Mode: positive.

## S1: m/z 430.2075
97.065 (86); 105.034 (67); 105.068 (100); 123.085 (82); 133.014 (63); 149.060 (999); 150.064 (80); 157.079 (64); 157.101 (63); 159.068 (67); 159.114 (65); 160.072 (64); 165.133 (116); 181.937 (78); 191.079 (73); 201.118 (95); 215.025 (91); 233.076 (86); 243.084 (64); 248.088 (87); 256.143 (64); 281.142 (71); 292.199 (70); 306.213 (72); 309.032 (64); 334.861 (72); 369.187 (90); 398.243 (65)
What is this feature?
Best ion formula, uncertain: C20H32NO9+. This scan alone may not settle the call. Elutes at 5.1 min.

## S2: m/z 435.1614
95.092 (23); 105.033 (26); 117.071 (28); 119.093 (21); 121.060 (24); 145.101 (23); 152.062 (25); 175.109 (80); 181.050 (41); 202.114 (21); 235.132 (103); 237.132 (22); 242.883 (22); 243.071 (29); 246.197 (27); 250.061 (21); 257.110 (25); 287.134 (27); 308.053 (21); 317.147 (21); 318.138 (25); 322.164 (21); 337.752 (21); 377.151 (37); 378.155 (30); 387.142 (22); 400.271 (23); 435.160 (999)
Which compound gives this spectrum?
Best ion formula, uncertain: C20H28NaO9+. This scan alone may not settle the call. Elutes at 5.1 min.

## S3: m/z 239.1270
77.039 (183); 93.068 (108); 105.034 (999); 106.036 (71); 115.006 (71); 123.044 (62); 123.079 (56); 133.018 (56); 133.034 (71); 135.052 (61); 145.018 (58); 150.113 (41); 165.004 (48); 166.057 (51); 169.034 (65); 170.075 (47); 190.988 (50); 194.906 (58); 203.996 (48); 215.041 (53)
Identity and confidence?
Best ion formula, uncertain: C13H19O4+. Elutes at 5.1 min.
Annotated peaks: m/z 105.034 C7H5O+; m/z 123.044 C7H7O2+; m/z 123.079 C8H11O+
Candidates for C13H18O4 [M+H]+, with the chance of each: 11% 4-(2-hydroxyethoxy)butyl benzoate, O=C(OCCCCOCCO)c1ccccc1; 89% something else

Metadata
Mass spectrometer: maXis
Study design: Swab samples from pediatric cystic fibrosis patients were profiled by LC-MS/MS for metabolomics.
Method: maXis LC-MS/MS
Run type: blank
Dataset: Pediatric CF samples
Accession: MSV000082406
